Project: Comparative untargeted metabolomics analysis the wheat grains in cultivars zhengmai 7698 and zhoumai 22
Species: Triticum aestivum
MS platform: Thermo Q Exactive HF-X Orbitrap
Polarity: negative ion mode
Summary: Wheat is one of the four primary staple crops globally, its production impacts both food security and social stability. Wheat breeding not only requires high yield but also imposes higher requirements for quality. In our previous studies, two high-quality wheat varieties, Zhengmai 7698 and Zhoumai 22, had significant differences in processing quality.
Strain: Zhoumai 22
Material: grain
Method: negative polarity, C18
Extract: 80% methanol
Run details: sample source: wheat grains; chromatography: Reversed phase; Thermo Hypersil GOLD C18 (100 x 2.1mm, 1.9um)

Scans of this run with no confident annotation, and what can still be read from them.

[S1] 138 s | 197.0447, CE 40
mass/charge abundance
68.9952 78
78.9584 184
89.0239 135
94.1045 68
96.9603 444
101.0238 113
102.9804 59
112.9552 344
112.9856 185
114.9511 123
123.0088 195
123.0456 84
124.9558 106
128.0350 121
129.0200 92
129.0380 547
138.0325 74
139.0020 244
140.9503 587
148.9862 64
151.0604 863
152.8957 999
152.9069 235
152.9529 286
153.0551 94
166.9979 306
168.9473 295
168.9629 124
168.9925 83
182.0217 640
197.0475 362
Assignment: Formula: undetermined. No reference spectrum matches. The spectrum may be mixed.

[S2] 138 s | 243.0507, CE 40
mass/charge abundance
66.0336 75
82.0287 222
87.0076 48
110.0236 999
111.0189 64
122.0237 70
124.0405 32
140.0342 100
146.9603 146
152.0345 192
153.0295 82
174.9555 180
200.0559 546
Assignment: Formula: undetermined. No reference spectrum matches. The spectrum may be mixed.

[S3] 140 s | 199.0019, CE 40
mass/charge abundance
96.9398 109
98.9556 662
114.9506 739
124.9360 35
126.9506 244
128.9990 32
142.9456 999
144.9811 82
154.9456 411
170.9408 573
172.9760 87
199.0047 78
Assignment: Likely inorganic or metal-containing ion. The spectrum may be mixed.

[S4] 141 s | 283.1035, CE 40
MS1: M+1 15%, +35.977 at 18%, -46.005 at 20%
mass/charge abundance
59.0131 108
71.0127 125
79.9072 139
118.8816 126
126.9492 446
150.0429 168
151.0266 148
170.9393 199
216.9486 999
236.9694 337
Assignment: Tentative composition C10H19O9-. This ion alone may not settle the call. Much of the strong signal is not assigned to this ion.

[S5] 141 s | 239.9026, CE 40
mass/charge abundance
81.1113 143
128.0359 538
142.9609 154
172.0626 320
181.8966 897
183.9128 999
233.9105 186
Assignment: Likely inorganic or metal-containing ion. This scan alone may not settle the call. The spectrum may be mixed.

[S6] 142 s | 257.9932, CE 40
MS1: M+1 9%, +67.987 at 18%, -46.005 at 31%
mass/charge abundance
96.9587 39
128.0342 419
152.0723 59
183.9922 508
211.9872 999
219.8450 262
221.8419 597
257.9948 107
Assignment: Precursor loses CH2O2 to 211.9872, C2H2O3 to 183.9922. Formula: undetermined. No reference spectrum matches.

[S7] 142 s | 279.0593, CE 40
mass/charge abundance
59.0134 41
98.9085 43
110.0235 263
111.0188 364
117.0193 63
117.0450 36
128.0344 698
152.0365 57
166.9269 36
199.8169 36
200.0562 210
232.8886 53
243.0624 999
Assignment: Formula: undetermined. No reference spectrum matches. The spectrum may be mixed.

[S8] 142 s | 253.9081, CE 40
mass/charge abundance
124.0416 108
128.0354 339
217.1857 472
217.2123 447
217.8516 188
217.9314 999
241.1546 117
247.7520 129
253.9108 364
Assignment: Likely inorganic or metal-containing ion. This scan alone may not settle the call.

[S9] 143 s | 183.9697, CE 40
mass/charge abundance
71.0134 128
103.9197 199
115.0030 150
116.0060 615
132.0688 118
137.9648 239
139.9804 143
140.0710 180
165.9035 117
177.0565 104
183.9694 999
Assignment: Formula: undetermined. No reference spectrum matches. The spectrum may be mixed.

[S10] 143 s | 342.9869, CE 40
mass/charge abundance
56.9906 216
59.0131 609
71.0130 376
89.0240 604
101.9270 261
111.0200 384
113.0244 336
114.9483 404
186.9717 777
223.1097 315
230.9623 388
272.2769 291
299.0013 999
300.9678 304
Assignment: Formula: undetermined. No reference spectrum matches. The spectrum may be mixed.

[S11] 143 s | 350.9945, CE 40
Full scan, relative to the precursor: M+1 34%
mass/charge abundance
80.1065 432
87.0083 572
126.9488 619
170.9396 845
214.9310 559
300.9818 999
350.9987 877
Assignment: Likely inorganic or metal-containing ion.

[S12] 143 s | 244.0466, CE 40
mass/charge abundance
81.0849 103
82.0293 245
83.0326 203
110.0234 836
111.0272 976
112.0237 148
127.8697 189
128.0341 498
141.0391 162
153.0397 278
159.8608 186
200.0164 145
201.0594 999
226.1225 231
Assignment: Formula: undetermined. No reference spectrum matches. The spectrum may be mixed.

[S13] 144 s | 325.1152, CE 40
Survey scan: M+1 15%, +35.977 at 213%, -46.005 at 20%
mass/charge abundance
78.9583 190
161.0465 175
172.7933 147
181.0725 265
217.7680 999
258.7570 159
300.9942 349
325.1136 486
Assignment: Tentative composition C12H21O10-. This scan alone may not settle the call. Much of the strong signal is not assigned to this ion.

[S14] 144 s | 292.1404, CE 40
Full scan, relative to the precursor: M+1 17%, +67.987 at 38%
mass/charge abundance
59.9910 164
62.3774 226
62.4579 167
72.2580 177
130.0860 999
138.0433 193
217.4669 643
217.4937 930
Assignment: Ion C12H22NO7-, likely [M-H]- of C12H23NO7; structure open. Much of the strong signal is not assigned to this ion.

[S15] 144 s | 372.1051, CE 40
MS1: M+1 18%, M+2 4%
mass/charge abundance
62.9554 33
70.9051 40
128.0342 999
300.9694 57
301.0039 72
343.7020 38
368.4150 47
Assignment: Candidate ion formulas, none certain: C14H18N3O9-, score 0.62. Top candidate: [M-H]- of C14H19N3O9. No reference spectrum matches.

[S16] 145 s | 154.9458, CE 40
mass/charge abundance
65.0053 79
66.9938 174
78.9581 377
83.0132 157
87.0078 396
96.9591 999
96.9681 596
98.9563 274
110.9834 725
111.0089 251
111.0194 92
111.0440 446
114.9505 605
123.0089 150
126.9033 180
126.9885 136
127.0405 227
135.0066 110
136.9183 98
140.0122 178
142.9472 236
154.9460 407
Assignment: Formula: undetermined. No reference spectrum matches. The spectrum may be mixed.
